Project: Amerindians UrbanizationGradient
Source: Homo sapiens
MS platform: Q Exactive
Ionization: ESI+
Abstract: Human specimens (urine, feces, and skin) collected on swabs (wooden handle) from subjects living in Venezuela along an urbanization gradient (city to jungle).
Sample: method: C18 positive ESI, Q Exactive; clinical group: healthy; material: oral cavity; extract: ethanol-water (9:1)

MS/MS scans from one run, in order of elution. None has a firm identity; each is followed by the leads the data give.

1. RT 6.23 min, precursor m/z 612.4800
ions = [(99.0441, 100, "C5H7O2+"), (183.1017, 100, "C10H15O3+"), (293.1740, 100, "C17H25O4+"), (149.0964, 74), (151.1118, 74, "C10H15O+"), (81.0701, 58, "C6H9+"), (167.1067, 57, "C10H15O2+"), (93.0699, 54, "C7H9+"), (95.0856, 47, "C7H11+"), (195.1016, 44, "C11H15O3+"), (165.0911, 43, "C10H13O2+"), (275.1640, 42, "C17H23O3+"), (111.0804, 41, "C7H11O+"), (109.1013, 39, "C8H13+"), (107.0855, 37, "C8H11+"), (121.1011, 37), (119.0857, 36, "C9H11+"), (133.1013, 35), (411.3620, 35), (109.0649, 35, "C7H9O+"), (137.0960, 31, "C9H13O+"), (147.1170, 30, "C11H15+")]
Which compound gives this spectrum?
Tentative composition C35H66NO7+. Estimated probability 0.58.

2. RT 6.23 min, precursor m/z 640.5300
ions = [(89.0598, 100), (133.0860, 47), (71.0859, 31, "C5H11+"), (57.0704, 29, "C4H9+"), (87.0442, 24, "C4H7O2+"), (85.1013, 20, "C6H13+"), (177.1123, 15), (111.0804, 14, "C7H11O+"), (95.0857, 12, "C7H11+"), (183.1019, 12, "C10H15O3+"), (81.0701, 11, "C6H9+"), (131.0703, 11, "C6H11O3+"), (99.0442, 9, "C5H7O2+"), (97.1012, 9, "C7H13+"), (149.0961, 9), (107.0856, 9, "C8H11+"), (109.0650, 9, "C7H9O+"), (83.0857, 8, "C6H11+"), (165.0913, 8, "C10H13O2+"), (133.1009, 8), (447.3457, 8, "C28H47O4+"), (93.0700, 8, "C7H9+")]
Best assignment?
Tentative composition C41H70NO4+. Estimated probability 0.63.

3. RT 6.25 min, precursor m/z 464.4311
ions = [(89.0598, 100), (133.0860, 37), (195.1228, 34, "C8H19O5+"), (71.0859, 25, "C5H11+"), (57.0704, 24, "C4H9+"), (447.4042, 23, "C26H55O5+"), (85.1013, 20, "C6H13+"), (177.1122, 9), (199.1691, 8, "C12H23O2+"), (107.0704, 7, "C4H11O3+"), (200.1724, 7), (151.0966, 6, "C6H15O4+"), (97.1011, 6, "C7H13+"), (83.0857, 6, "C6H11+"), (95.0857, 4, "C7H11+"), (81.0699, 4), (73.0650, 4), (447.3479, 4), (69.0703, 3), (111.1171, 3), (99.1167, 3), (87.0441, 3)]
Which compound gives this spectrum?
[M+NH4]+ of C26H54O5; a weak lead is 2-[2-[2-(2-octadecoxyethoxy)ethoxy]ethoxy]ethanol, CCCCCCCCCCCCCCCCCCOCCOCCOCCOCCO or something close to it. Likely class: Organooxygen compounds. Estimated probability 0.67.
Ranked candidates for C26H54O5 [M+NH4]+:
- 2-[2-[2-(2-octadecoxyethoxy)ethoxy]ethoxy]ethanol, CCCCCCCCCCCCCCCCCCOCCOCCOCCOCCO (67%)
- none of these (33%)

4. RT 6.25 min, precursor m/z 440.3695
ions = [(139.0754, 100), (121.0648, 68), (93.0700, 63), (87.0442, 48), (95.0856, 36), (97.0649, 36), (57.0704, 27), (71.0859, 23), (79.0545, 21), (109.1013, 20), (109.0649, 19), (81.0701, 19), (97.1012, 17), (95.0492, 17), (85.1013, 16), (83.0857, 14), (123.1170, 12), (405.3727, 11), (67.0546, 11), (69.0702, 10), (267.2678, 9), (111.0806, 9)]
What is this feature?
By mass alone: 123.1170 C9H15+, 109.1013 C8H13+, 97.1012 C7H13+, 95.0856 C7H11+, 93.0700 C7H9+, 87.0442 C4H7O2+, 85.1013 C6H13+, 83.0857 C6H11+, 81.0701 C6H9+, 79.0545 C6H7+, 71.0859 C5H11+, 69.0702 C5H9+, 67.0546 C5H7+, 57.0704 C4H9+.

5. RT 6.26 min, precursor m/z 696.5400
ions = [(167.1067, 100, "C10H15O2+"), (183.1017, 100, "C10H15O3+"), (149.0963, 96), (95.0857, 95, "C7H11+"), (99.0441, 94, "C5H7O2+"), (262.2520, 88, "C18H32N+"), (81.0700, 84, "C6H9+"), (107.0858, 82, "C8H11+"), (93.0699, 75, "C7H9+"), (153.0911, 74, "C9H13O2+"), (111.0805, 73, "C7H11O+"), (95.0491, 72, "C6H7O+"), (165.0916, 72, "C10H13O2+"), (151.1120, 71, "C10H15O+"), (125.0961, 66), (359.2213, 65, "C22H31O4+"), (109.0647, 62, "C7H9O+"), (133.1011, 60), (123.0803, 59), (127.0755, 58, "C7H11O2+"), (119.0858, 57, "C9H11+"), (135.0800, 56)]
What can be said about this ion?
Tentative composition C40H74NO8+. This scan alone may not settle the call. Estimated probability 0.71.

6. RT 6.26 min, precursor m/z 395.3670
ions = [(395.3678, 100, "C29H47+ precursor"), (81.0701, 81, "C6H9+"), (145.1012, 79, "C11H13+"), (159.1169, 72, "C12H15+"), (133.1012, 53), (95.0856, 47, "C7H11+"), (147.1168, 46, "C11H15+"), (109.1012, 31, "C8H13+"), (71.0858, 31, "C5H11+"), (69.0702, 30, "C5H9+"), (57.0704, 30, "C4H9+"), (85.1013, 26, "C6H13+"), (173.1325, 25, "C13H17+"), (105.0699, 24, "C8H9+"), (107.0855, 24, "C8H11+"), (97.1012, 23, "C7H13+"), (83.0857, 21, "C6H11+"), (93.0699, 20, "C7H9+"), (131.0856, 19, "C10H11+"), (121.1012, 19), (161.1326, 19, "C12H17+"), (111.1169, 18, "C8H15+")]
What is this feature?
Likely formula C29H50O2 ([M+H-2H2O]+, ion C29H47+). Likely class: Steroids and steroid derivatives. Estimated probability 0.86.

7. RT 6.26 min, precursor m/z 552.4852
ions = [(89.0598, 100), (133.0859, 48), (87.0442, 33, "C4H7O2+"), (71.0858, 31, "C5H11+"), (57.0704, 30, "C4H9+"), (85.1013, 19, "C6H13+"), (177.1123, 16), (535.4570, 13, "C30H63O7+"), (131.0703, 13, "C6H11O3+"), (159.1171, 13, "C12H15+"), (81.0701, 12, "C6H9+"), (151.0755, 11, "C9H11O2+"), (95.0855, 10, "C7H11+"), (283.1747, 10, "C12H27O7+"), (151.1116, 10, "C10H15O+"), (175.0967, 9, "C8H15O4+"), (97.1012, 9, "C7H13+"), (107.0703, 8, "C4H11O3+"), (83.0856, 8, "C6H11+"), (93.0699, 7, "C7H9+"), (119.0855, 7, "C9H11+"), (107.0854, 7, "C8H11+")]
What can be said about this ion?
Likely formula C30H62O7 ([M+NH4]+, ion C30H66NO7+). Estimated probability 0.71.
Ranked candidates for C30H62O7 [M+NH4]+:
- CCCCCCCCCCCCCCCCCCOCCOCCOCCOCCOCCOCCO (38%)
- none of these (62%)

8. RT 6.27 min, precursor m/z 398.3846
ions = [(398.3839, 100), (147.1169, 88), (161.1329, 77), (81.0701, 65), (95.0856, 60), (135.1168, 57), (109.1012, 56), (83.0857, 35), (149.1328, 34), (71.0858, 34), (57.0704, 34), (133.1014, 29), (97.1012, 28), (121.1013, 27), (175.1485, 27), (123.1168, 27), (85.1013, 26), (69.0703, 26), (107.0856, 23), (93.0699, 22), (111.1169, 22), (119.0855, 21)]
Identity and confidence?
By mass alone: 161.1329 C12H17+, 149.1328 C11H17+, 147.1169 C11H15+, 135.1168 C10H15+, 123.1168 C9H15+, 119.0855 C9H11+, 111.1169 C8H15+, 109.1012 C8H13+, 107.0856 C8H11+, 97.1012 C7H13+, 95.0856 C7H11+, 93.0699 C7H9+, 85.1013 C6H13+, 83.0857 C6H11+, 81.0701 C6H9+, 71.0858 C5H11+, 69.0703 C5H9+, 57.0704 C4H9+.

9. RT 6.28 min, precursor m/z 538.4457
ions = [(99.0441, 100, "C5H7O2+"), (211.1329, 91, "C12H19O3+"), (193.1223, 83, "C12H17O2+"), (175.1119, 61, "C12H15O+"), (133.1012, 50), (101.0597, 38, "C5H9O2+"), (113.0598, 34, "C6H9O2+"), (85.0650, 29, "C5H9O+"), (147.1167, 27, "C11H15+"), (282.2776, 24), (81.0701, 22, "C6H9+"), (95.0856, 21, "C7H11+"), (151.1118, 17, "C10H15O+"), (83.0857, 17, "C6H11+"), (129.0546, 17, "C6H9O3+"), (55.0548, 15, "C4H7+"), (157.1017, 15, "C12H13+"), (93.0701, 14, "C7H9+"), (83.0495, 13, "C5H7O+"), (105.0698, 13, "C8H9+"), (119.0857, 11, "C9H11+"), (109.1010, 10, "C8H13+")]
Identity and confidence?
Tentative composition C32H60NO5+. Estimated probability 0.86.

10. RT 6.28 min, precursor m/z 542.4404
ions = [(209.1173, 100, "C12H17O3+"), (507.4043, 68, "C31H55O5+"), (81.0701, 36, "C6H9+"), (149.0962, 28), (167.1068, 26, "C10H15O2+"), (191.1067, 23, "C12H15O2+"), (163.1119, 21, "C11H15O+"), (109.1013, 20, "C8H13+"), (99.0442, 19, "C5H7O2+"), (101.0598, 14, "C5H9O2+"), (95.0856, 13, "C7H11+"), (125.0599, 12, "C7H9O2+"), (121.1015, 11), (107.0857, 11, "C8H11+"), (131.0854, 9, "C10H11+"), (57.0704, 9, "C4H9+"), (93.0699, 8, "C7H9+"), (129.0549, 8, "C6H9O3+"), (145.1012, 8, "C11H13+"), (97.0650, 7, "C6H9O+"), (508.4087, 7), (119.0856, 7, "C9H11+")]
Annotation?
Likely formula C31H56O6 ([M+NH4]+, ion C31H60NO6+). This scan alone may not settle the call. Estimated probability 0.74.

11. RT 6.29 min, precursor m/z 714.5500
ions = [(262.2527, 100, "C18H32N+"), (81.0701, 15, "C6H9+"), (516.4777, 13, "C34H62NO2+"), (95.0856, 12, "C7H11+"), (93.0699, 10, "C7H9+"), (107.0856, 9, "C8H11+"), (109.1013, 9, "C8H13+"), (69.0702, 9, "C5H9+"), (119.0856, 8, "C9H11+"), (121.1011, 8), (133.1015, 8), (280.2628, 8, "C18H34NO+"), (67.0546, 7, "C5H7+"), (83.0855, 7, "C6H11+"), (57.0704, 7, "C4H9+"), (250.2525, 7, "C17H32N+"), (534.4878, 7, "C34H64NO3+"), (149.0962, 7), (95.0492, 6, "C6H7O+"), (167.1065, 6, "C10H15O2+"), (99.0440, 6, "C5H7O2+"), (125.0962, 6)]
Identity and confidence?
Tentatively the lipid HexCer 34:2;O3 (C40H75NO9, [M+H]+). Estimated probability 0.58.

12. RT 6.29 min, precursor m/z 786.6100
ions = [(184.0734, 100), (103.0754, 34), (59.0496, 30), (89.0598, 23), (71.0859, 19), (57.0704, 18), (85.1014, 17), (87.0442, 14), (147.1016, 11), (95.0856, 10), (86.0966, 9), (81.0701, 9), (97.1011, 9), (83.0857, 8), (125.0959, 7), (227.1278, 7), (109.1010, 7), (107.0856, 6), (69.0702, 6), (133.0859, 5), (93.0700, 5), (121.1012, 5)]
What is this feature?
By mass alone: 109.1010 C8H13+, 107.0856 C8H11+, 97.1011 C7H13+, 95.0856 C7H11+, 93.0700 C7H9+, 89.0598 C4H9O2+, 87.0442 C4H7O2+, 86.0966 C5H12N+, 85.1014 C6H13+, 83.0857 C6H11+, 81.0701 C6H9+, 71.0859 C5H11+, 69.0702 C5H9+, 59.0496 C3H7O+, 57.0704 C4H9+.

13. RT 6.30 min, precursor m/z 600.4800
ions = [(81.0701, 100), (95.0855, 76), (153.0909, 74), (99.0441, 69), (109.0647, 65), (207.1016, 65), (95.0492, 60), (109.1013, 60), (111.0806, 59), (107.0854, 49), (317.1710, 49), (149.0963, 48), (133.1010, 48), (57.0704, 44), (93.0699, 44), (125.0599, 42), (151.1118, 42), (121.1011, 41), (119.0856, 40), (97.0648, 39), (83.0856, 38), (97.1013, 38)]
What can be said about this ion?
By mass alone: 125.0599 C7H9O2+, 119.0856 C9H11+, 109.1013 C8H13+, 107.0854 C8H11+, 97.1013 C7H13+, 95.0855 C7H11+, 93.0699 C7H9+, 83.0856 C6H11+, 81.0701 C6H9+, 57.0704 C4H9+. Tentative formulas, best first: C34H66NO7+ (95% of fragment height).

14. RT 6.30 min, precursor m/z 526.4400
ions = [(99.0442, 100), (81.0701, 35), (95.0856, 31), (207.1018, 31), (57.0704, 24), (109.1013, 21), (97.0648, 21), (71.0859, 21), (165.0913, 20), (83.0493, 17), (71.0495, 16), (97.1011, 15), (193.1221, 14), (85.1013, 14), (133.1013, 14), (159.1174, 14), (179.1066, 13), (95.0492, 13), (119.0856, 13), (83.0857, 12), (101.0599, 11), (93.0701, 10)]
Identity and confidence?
By mass alone: 159.1174 C12H15+, 119.0856 C9H11+, 109.1013 C8H13+, 101.0599 C5H9O2+, 97.1011 C7H13+, 95.0856 C7H11+, 93.0701 C7H9+, 85.1013 C6H13+, 83.0857 C6H11+, 83.0493 C5H7O+, 81.0701 C6H9+, 71.0859 C5H11+, 71.0495 C4H7O+, 57.0704 C4H9+.

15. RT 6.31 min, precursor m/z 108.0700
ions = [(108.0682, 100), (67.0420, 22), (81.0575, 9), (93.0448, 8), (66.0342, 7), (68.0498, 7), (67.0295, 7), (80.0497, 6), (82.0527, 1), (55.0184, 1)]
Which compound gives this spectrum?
By mass alone: 93.0448 C5H5N2+, 80.0497 C5H6N+, 68.0498 C4H6N+, 67.0295 C3H3N2+, 66.0342 C4H4N+.

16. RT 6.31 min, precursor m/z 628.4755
ions = [(291.1587, 100, "C17H23O4+"), (81.0701, 51, "C6H9+"), (167.1068, 46, "C10H15O2+"), (149.0961, 41), (183.1017, 39, "C10H15O3+"), (95.0856, 36, "C7H11+"), (309.1688, 34, "C17H25O5+"), (123.0806, 30), (165.0911, 29, "C10H13O2+"), (109.0649, 26, "C7H9O+"), (99.0440, 26, "C5H7O2+"), (153.0912, 25, "C9H13O2+"), (109.1013, 22, "C8H13+"), (137.0961, 21, "C9H13O+"), (93.0700, 21, "C7H9+"), (575.4306, 20, "C35H59O6+"), (273.1484, 19, "C17H21O3+"), (107.0856, 19, "C8H11+"), (57.0704, 19, "C4H9+"), (111.0805, 18, "C7H11O+"), (151.1117, 16, "C10H15O+"), (121.1009, 16)]
What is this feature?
Tentative composition C35H66NO8+. Estimated probability 0.64.

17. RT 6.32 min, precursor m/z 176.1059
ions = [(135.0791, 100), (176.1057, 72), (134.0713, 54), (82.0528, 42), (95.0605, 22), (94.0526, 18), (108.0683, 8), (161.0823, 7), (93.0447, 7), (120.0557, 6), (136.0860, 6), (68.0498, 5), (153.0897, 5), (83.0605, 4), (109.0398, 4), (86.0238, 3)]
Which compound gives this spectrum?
By mass alone: 68.0498 C4H6N+.

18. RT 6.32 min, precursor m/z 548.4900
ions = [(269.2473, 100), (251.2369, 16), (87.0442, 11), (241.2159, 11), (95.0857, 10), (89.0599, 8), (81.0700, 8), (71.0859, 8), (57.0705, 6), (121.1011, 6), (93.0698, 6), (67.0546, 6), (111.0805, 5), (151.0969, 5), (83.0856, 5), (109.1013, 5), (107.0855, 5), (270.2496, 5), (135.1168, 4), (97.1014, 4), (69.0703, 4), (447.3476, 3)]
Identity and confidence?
By mass alone: 95.0857 C7H11+, 93.0698 C7H9+, 89.0599 C4H9O2+, 87.0442 C4H7O2+, 81.0700 C6H9+, 71.0859 C5H11+, 67.0546 C5H7+, 57.0705 C4H9+. Tentative formulas, best first: C31H66NO6+ (96% of fragment height).

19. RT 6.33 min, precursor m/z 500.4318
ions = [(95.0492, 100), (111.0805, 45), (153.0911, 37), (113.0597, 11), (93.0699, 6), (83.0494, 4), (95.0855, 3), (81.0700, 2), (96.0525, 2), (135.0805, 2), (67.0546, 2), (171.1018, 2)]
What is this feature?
Tentative formulas, best first: C29H58NO5+ (94% of fragment height). If C29H58NO5+: assigned ions: 153.0911 C9H13O2+, 113.0597 C6H9O2+, 111.0805 C7H11O+, 95.0492 C6H7O+, 93.0699 C7H9+.

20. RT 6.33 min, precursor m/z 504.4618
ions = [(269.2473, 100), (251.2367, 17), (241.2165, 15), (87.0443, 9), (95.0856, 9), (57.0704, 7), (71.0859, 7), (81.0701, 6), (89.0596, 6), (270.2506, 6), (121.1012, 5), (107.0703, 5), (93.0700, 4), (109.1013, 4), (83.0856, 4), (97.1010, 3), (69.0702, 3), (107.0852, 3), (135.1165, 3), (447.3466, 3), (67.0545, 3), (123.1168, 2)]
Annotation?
Tentative formulas, best first: C29H62NO5+ (93% of fragment height). Top candidate: [M+NH4]+ of C29H58O5. If C29H62NO5+: assigned ions: 269.2473 C17H33O2+, 251.2367 C17H31O+, 241.2165 C15H29O2+, 107.0703 C4H11O3+, 95.0856 C7H11+, 93.0700 C7H9+, 87.0443 C4H7O2+, 81.0701 C6H9+, 71.0859 C5H11+, 57.0704 C4H9+.

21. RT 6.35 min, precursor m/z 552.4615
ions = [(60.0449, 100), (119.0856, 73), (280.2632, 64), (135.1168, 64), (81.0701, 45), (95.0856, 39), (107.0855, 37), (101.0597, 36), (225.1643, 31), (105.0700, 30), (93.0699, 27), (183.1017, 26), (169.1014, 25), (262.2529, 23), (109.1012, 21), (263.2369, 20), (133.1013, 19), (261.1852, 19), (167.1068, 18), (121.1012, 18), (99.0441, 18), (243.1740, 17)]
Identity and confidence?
Tentative formulas, best first: C33H62NO5+ (100% of fragment height). If C33H62NO5+: assigned ions: 280.2632 C18H34NO+, 263.2369 C18H31O+, 262.2529 C18H32N+, 261.1852 C17H25O2+, 243.1740 C17H23O+, 225.1643 C17H21+, 183.1017 C10H15O3+, 169.1014 C13H13+, 167.1068 C10H15O2+, 135.1168 C10H15+, 119.0856 C9H11+, 109.1012 C8H13+, 107.0855 C8H11+, 105.0700 C8H9+, 101.0597 C5H9O2+, 99.0441 C5H7O2+, 95.0856 C7H11+, 93.0699 C7H9+, 81.0701 C6H9+.

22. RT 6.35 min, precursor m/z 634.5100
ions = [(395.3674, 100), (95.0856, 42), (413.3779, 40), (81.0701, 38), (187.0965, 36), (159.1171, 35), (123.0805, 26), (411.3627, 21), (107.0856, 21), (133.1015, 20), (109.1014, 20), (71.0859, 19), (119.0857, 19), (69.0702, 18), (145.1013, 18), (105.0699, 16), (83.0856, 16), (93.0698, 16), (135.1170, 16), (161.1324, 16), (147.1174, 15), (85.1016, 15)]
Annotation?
By mass alone: 161.1324 C12H17+, 159.1171 C12H15+, 147.1174 C11H15+, 145.1013 C11H13+, 135.1170 C10H15+, 119.0857 C9H11+, 109.1014 C8H13+, 107.0856 C8H11+, 105.0699 C8H9+, 95.0856 C7H11+, 93.0698 C7H9+, 85.1016 C6H13+, 83.0856 C6H11+, 81.0701 C6H9+, 71.0859 C5H11+, 69.0702 C5H9+.
